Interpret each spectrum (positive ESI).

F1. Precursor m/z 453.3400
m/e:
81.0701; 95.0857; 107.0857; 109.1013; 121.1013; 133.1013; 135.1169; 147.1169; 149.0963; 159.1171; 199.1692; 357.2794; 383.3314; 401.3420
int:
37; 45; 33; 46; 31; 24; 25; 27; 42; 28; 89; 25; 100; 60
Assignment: Low-mass fragments fit 159.1171 C12H15+, 147.1169 C11H15+, 135.1169 C10H15+, 133.1013 C10H13+, 121.1013 C9H13+, 109.1013 C8H13+, 107.0857 C8H11+, 95.0857 C7H11+, 81.0701 C6H9+. Ranked ion formulas (unconfirmed): C27H49O3S+ (100% of fragment height). Retention time: 303 s.

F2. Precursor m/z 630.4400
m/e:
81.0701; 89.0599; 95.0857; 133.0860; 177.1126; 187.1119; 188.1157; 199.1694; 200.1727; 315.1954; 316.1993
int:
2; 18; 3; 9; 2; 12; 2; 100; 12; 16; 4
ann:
-; C4H9O2+; -; C6H13O3+; -; C13H15O+; -; C12H23O2+; -; C20H27O3+; -
Assignment: Tentatively CCCCCCCCCC(=O)OCCOCCOCCOCCOCCOCCOCCOCCOCCOCCO (C30H60O12, [M+NH4]+). A better scan would help confirm this. Estimated probability 0.67. Retention time: 305 s.
Candidates for C30H60O12 [M+NH4]+, with the chance of each: CCCCCCCCCC(=O)OCCOCCOCCOCCOCCOCCOCCOCCOCCOCCO: 67%; none of these: 33%

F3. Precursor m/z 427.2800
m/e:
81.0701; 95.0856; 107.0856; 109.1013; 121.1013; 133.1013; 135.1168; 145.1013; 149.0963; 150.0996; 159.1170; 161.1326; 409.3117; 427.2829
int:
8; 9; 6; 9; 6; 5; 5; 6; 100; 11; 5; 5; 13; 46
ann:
C6H9+; C7H11+; C8H11+; C8H13+; C9H13+; C10H13+; C10H15+; C11H13+; C10H13O+; -; C12H15+; C12H17+; -; precursor
Assignment: Ion C25H40NaO4+, likely [M+Na]+ of C25H40O4; structure open. Estimated probability 0.75. Retention time: 303 s.

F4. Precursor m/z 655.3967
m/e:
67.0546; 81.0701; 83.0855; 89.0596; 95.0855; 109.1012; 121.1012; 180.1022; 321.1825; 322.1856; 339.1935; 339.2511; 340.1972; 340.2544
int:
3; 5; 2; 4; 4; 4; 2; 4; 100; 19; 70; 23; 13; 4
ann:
-; C6H9+; -; -; -; -; -; -; C20H26NaO2+; -; C20H28NaO3+; -; -; -
Assignment: Tentative composition C40H56NaO6+. Estimated probability 0.75. Retention time: 303 s.

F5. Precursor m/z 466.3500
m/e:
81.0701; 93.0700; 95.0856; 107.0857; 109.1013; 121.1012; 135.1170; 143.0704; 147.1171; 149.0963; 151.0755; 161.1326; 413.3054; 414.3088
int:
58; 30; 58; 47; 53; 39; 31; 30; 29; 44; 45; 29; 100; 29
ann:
C6H9+; C7H9+; C7H11+; C8H11+; C8H13+; C9H13+; C10H15+; C7H11O3+; C11H15+; C10H13O+; C9H11O2+; C12H17+; C27H41O3+; -
Assignment: Ion C27H48NO5+, likely [M+NH4]+ of C27H44O5; structure open. Estimated probability 0.87. Retention time: 304 s.

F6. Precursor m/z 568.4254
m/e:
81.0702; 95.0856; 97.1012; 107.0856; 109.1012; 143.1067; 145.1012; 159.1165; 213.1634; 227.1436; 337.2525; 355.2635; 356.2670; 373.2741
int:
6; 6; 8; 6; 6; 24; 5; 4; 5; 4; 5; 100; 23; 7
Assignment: Ion C32H58NO7+, likely [M+NH4]+ of C32H54O7; structure open. Much of the strong signal is not assigned to this ion. Retention time: 306 s.

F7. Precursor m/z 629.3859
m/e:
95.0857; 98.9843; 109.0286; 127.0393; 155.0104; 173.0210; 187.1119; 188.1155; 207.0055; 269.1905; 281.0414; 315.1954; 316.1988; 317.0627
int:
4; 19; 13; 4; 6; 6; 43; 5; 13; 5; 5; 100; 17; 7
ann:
-; -; C6H5O2+; -; -; -; C13H15O+; -; -; C19H25O+; -; C20H27O3+; -; -
Assignment: Tentative composition C40H53O6+. A better scan would help confirm this. Estimated probability 0.79. Retention time: 307 s.

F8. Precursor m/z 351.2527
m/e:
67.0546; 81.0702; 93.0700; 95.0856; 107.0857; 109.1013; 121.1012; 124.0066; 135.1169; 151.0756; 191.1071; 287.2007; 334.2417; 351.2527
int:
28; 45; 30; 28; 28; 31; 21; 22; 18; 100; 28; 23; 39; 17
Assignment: Low-mass fragments fit 135.1169 C10H15+, 121.1012 C9H13+, 109.1013 C8H13+, 107.0857 C8H11+, 95.0856 C7H11+, 93.0700 C7H9+, 81.0702 C6H9+, 67.0546 C5H7+. Retention time: 295 s.

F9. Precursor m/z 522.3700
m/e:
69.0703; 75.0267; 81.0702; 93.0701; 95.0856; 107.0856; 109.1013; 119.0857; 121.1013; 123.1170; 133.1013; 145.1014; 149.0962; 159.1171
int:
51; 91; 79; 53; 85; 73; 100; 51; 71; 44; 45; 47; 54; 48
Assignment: Low-mass fragments fit 159.1171 C12H15+, 145.1014 C11H13+, 133.1013 C10H13+, 123.1170 C9H15+, 121.1013 C9H13+, 119.0857 C9H11+, 109.1013 C8H13+, 107.0856 C8H11+, 95.0856 C7H11+, 93.0701 C7H9+, 81.0702 C6H9+, 69.0703 C5H9+. Retention time: 294 s.

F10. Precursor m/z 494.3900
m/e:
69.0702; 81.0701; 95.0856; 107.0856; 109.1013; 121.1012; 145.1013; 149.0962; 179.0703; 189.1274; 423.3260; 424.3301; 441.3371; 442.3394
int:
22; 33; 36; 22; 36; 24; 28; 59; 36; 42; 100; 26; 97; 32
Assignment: Low-mass fragments fit 145.1013 C11H13+, 121.1012 C9H13+, 109.1013 C8H13+, 107.0856 C8H11+, 95.0856 C7H11+, 81.0701 C6H9+, 69.0702 C5H9+. Retention time: 306 s.

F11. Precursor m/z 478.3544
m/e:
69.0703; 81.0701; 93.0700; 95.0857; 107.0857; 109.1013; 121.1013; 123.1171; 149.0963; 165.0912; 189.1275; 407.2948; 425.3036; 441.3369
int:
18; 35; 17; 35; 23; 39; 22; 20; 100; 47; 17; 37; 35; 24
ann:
C5H9+; C6H9+; C7H9+; C7H11+; C8H11+; C8H13+; C9H13+; C9H15+; C10H13O+; C10H13O2+; C13H17O+; C28H39O2+; C28H41O3+; -
Assignment: Tentative composition C28H48NO5+. This ion alone may not settle the call. Estimated probability 0.79. Retention time: 294 s.

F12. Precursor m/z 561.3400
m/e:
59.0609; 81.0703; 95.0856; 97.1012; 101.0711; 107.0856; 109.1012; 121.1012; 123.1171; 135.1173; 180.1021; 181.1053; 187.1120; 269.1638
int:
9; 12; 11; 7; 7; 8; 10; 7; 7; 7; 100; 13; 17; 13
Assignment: Low-mass fragments fit 135.1173 C10H15+, 123.1171 C9H15+, 121.1012 C9H13+, 109.1012 C8H13+, 107.0856 C8H11+, 101.0711 C4H9N2O+, 97.1012 C7H13+, 95.0856 C7H11+, 81.0703 C6H9+, 59.0609 C2H7N2+. Ranked ion formulas (unconfirmed): C27H49N2O10+ (95% of fragment height). Retention time: 304 s.

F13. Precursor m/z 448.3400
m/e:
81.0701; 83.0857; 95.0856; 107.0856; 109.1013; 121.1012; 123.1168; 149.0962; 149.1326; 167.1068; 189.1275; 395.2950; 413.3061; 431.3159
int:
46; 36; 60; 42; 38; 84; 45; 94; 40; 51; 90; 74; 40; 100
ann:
C6H9+; C6H11+; C7H11+; C8H11+; C8H13+; C9H13+; C9H15+; C10H13O+; C11H17+; C10H15O2+; C13H17O+; C27H39O2+; C27H41O3+; C27H43O4+
Assignment: Ion C27H46NO4+, likely [M+NH4]+ of C27H42O4; structure open. A better scan would help confirm this. Estimated probability 0.74. Retention time: 308 s.
Candidates for C27H42O4 [M+NH4]+, with the chance of each: 3beta-hydroxycholest-5-en-7-one-26-oate, CC(CCCC(C)C1CCC2C3C(=O)C=C4CC(O)CCC4(C)C3CCC12C)C(=O)O: 13%; none of these: 87%

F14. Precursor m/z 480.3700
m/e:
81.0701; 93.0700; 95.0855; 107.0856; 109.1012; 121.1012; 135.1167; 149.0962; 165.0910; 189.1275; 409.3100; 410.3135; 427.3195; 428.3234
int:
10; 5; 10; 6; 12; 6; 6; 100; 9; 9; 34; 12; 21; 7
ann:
C6H9+; C7H9+; C7H11+; C8H11+; C8H13+; C9H13+; C10H15+; C10H13O+; C10H13O2+; C13H17O+; C28H41O2+; -; C28H43O3+; -
Assignment: Ion C28H50NO5+, likely [M+NH4]+ of C28H46O5; structure open. A better scan would help confirm this. Estimated probability 0.76. Retention time: 305 s.

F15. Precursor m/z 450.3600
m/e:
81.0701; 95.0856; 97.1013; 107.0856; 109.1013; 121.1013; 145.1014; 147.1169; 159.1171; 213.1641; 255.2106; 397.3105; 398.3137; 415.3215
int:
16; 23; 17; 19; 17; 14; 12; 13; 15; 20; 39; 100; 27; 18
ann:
C6H9+; C7H11+; C7H13+; C8H11+; C8H13+; C9H13+; C11H13+; C11H15+; C12H15+; C16H21+; -; C27H41O2+; -; C27H43O3+
Assignment: Ion C27H48NO4+, likely [M+NH4]+ of C27H44O4; structure open. Estimated probability 0.72. Retention time: 303 s.
Candidates for C27H44O4 [M+NH4]+, with the chance of each: 3beta,7alpha-Dihydroxy-5-cholestenoate, CC(CCCC(C)C1CCC2C3C(O)C=C4CC(O)CCC4(C)C3CCC12C)C(=O)O: 11%; none of these: 89%

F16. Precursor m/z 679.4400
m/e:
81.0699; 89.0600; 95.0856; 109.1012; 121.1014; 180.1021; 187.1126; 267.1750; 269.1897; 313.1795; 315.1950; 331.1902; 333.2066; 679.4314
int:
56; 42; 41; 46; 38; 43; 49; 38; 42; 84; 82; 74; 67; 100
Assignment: Low-mass fragments fit 121.1014 C9H13+, 109.1012 C8H13+, 95.0856 C7H11+, 89.0600 C4H9O2+, 81.0699 C6H9+. Ranked ion formulas (unconfirmed): C38H63O10+ (95% of fragment height); C36H64NaO10+ (95% of fragment height). Retention time: 304 s.

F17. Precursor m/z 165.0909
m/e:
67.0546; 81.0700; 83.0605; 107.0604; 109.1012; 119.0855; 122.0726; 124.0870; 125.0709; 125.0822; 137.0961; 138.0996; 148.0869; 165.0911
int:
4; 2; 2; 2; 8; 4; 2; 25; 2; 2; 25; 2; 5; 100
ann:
C5H7+; C6H9+; -; -; C8H13+; C9H11+; -; -; -; -; C9H13O+; -; -; precursor
Assignment: Ion C10H13O2+, likely [M+H]+ of C10H12O2; structure open. Estimated probability 0.70. Retention time: 308 s.
Candidates for C10H12O2 [M+H]+, with the chance of each: Duroquinone, CC1=C(C)C(=O)C(C)=C(C)C1=O: 36%; CC1=C2CCC(C)C=C2OC1=O: 4%; none of these: 60%

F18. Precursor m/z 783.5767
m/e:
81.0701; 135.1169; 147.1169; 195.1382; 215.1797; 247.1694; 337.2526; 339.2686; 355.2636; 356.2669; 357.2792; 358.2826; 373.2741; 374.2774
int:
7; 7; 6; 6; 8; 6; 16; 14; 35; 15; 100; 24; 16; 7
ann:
C6H9+; C10H15+; C11H15+; C12H19O2+; C16H23+; C16H23O2+; C24H33O+; C24H35O+; C24H35O2+; -; C24H37O2+; -; C24H37O3+; -
Assignment: [M+H]+ of C48H78O8; a weak lead is CC(CCC(=O)O)C1CCC2C3C(O)CC4CC(OC(=O)CCC(C)C5CCC6C7C(O)CC8CC(O)CCC8(C)C7CC(O)C56C)CCC4(C)C3CCC12C or something close to it. Estimated probability 0.51. Retention time: 299 s.
Candidates for C48H78O8 [M+H]+, with the chance of each: CC(CCC(=O)O)C1CCC2C3C(O)CC4CC(OC(=O)CCC(C)C5CCC6C7C(O)CC8CC(O)CCC8(C)C7CC(O)C56C)CCC4(C)C3CCC12C: 38%; CC(CCC(=O)OC1CCC2(C)C(C1)CC(O)C1C2CC(O)C2(C)C(C(C)CCC(=O)O)CCC12)C1CCC2C3CCC4CC(O)CCC4(C)C3CC(O)C12C: 10%; CC(CCC(=O)OC1CCC2(C)C(C1)CC(O)C1C2CC(O)C2(C)C(C(C)CCC(=O)O)CCC12)C1CCC2C3C(O)CC4CC(O)CCC4(C)C3CCC12C: 7%; none of these: 45%

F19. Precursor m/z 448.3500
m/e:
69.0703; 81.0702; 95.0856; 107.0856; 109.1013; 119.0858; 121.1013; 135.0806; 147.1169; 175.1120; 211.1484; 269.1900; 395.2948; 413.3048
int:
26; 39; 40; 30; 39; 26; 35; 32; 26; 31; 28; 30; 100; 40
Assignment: Low-mass fragments fit 147.1169 C11H15+, 121.1013 C9H13+, 119.0858 C9H11+, 109.1013 C8H13+, 107.0856 C8H11+, 95.0856 C7H11+, 81.0702 C6H9+, 69.0703 C5H9+. Retention time: 296 s.

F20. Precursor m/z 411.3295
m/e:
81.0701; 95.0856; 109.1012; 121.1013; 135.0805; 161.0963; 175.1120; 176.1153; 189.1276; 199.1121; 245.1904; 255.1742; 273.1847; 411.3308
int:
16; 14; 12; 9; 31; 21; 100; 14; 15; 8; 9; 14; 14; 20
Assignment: Low-mass fragments fit 121.1013 C9H13+, 109.1012 C8H13+, 95.0856 C7H11+, 81.0701 C6H9+. Retention time: 293 s.

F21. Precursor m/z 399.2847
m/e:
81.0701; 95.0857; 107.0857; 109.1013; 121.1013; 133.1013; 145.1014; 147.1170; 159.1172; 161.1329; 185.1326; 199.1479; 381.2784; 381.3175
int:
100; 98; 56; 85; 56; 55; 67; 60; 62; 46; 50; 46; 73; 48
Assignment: Low-mass fragments fit 161.1329 C12H17+, 159.1172 C12H15+, 147.1170 C11H15+, 145.1014 C11H13+, 133.1013 C10H13+, 121.1013 C9H13+, 109.1013 C8H13+, 107.0857 C8H11+, 95.0857 C7H11+, 81.0701 C6H9+. Ranked ion formulas (unconfirmed): C21H39N2O5+ (90% of fragment height). Retention time: 295 s.

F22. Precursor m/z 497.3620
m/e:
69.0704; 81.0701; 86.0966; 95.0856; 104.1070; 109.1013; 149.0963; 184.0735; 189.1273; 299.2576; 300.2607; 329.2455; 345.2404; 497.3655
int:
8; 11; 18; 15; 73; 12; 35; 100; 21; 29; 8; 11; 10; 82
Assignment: Low-mass fragments fit 109.1013 C8H13+, 104.1070 C5H14NO+, 95.0856 C7H11+, 86.0966 C5H12N+, 81.0701 C6H9+, 69.0704 C5H9+. Retention time: 308 s.

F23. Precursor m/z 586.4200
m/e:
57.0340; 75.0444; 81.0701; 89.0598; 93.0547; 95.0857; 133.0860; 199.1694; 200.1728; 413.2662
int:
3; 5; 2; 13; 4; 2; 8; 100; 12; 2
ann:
-; C3H7O2+; -; C4H9O2+ (*CCOCCO); C3H9O3+; -; C6H13O3+ (*CCOCCOCCO); C12H23O2+ (*CCOC(=O)CCCCCCCCC); -; -
Assignment: [M+NH4]+ of C28H56O11, probably CCCCCCCCCC(=O)OCCOCCOCCOCCOCCOCCOCCOCCOCCO. Likely class: Fatty Acyls. Estimated probability 0.71. Retention time: 305 s.
Candidates for C28H56O11 [M+NH4]+, with the chance of each: CCCCCCCCCC(=O)OCCOCCOCCOCCOCCOCCOCCOCCOCCO: 71%; none of these: 29%

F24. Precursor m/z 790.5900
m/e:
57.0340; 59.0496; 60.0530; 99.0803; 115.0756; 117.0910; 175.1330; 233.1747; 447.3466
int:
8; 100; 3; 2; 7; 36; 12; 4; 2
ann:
C3H5O+; C3H7O+; -; -; C6H11O2+; C6H13O2+; C9H19O3+; C12H25O4+; -
Assignment: [M+NH4]+ of C39H80O14, probably CC(O)COC(C)COC(C)COC(C)COC(C)COC(C)COC(C)COC(C)COC(C)COC(C)COC(C)COC(C)COC(C)CO. Estimated probability 0.77. Retention time: 309 s.
Candidates for C39H80O14 [M+NH4]+, with the chance of each: CC(O)COC(C)COC(C)COC(C)COC(C)COC(C)COC(C)COC(C)COC(C)COC(C)COC(C)COC(C)COC(C)CO: 77%; none of these: 23%

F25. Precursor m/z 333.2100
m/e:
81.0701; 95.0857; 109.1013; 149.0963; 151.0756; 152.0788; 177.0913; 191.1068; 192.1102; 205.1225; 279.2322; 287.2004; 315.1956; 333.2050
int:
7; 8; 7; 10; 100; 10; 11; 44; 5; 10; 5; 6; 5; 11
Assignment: Low-mass fragments fit 109.1013 C8H13+, 95.0857 C7H11+, 81.0701 C6H9+. Ranked ion formulas (unconfirmed): C17H33O4S+ (60% of fragment height). Retention time: 294 s.

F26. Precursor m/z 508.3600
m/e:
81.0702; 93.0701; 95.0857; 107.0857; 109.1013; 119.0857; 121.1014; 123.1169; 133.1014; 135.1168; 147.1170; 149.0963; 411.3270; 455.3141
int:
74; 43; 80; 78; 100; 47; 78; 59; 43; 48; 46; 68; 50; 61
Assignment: Low-mass fragments fit 147.1170 C11H15+, 135.1168 C10H15+, 133.1014 C10H13+, 123.1169 C9H15+, 121.1014 C9H13+, 119.0857 C9H11+, 109.1013 C8H13+, 107.0857 C8H11+, 95.0857 C7H11+, 93.0701 C7H9+, 81.0702 C6H9+. Retention time: 295 s.

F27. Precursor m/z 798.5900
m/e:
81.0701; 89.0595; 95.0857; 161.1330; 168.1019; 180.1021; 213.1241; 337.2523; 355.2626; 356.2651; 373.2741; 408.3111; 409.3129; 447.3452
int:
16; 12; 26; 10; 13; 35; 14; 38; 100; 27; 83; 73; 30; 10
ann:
C6H9+; -; C7H11+; C12H17+; C9H14NO2+; C10H14NO2+; -; C24H33O+; C24H35O2+; -; C24H37O3+; C24H42NO4+; -; C28H47O4+
Assignment: [2M+NH4]+ of C24H38O4; a weak lead is 7alpha-hydroxy-3-oxo-5beta-cholan-24-oate, CC(CCC(=O)O)C1CCC2C3C(O)CC4CC(=O)CCC4(C)C3CCC12C or something close to it. This ion alone may not settle the call. Estimated probability 0.63. Retention time: 300 s.

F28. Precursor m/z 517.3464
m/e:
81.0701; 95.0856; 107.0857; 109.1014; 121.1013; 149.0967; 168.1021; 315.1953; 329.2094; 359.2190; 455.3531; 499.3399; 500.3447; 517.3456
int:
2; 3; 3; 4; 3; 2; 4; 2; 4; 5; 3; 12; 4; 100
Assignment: Low-mass fragments fit 149.0967 C10H13O+, 121.1013 C9H13+, 109.1014 C8H13+, 107.0857 C8H11+, 95.0856 C7H11+, 81.0701 C6H9+. Retention time: 293 s.

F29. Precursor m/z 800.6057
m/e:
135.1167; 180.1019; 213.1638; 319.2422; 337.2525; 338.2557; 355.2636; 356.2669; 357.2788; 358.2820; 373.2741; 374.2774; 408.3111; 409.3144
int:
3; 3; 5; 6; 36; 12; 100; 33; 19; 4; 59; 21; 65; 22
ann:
-; -; C16H21+; C24H31+; C24H33O+; -; C24H35O2+; -; C24H37O2+; -; C24H37O3+; -; C24H42NO4+; -
Assignment: Tentative composition C48H82NO8+. This ion alone may not settle the call. Estimated probability 0.78. Retention time: 299 s.

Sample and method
Organism or sample type: Rattus norvegicus
Instrument: Q Exactive
Preparation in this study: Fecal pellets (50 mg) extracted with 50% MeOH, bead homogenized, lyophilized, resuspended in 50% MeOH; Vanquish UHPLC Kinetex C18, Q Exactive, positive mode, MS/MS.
Material: feces
Project: ONR RatStudy
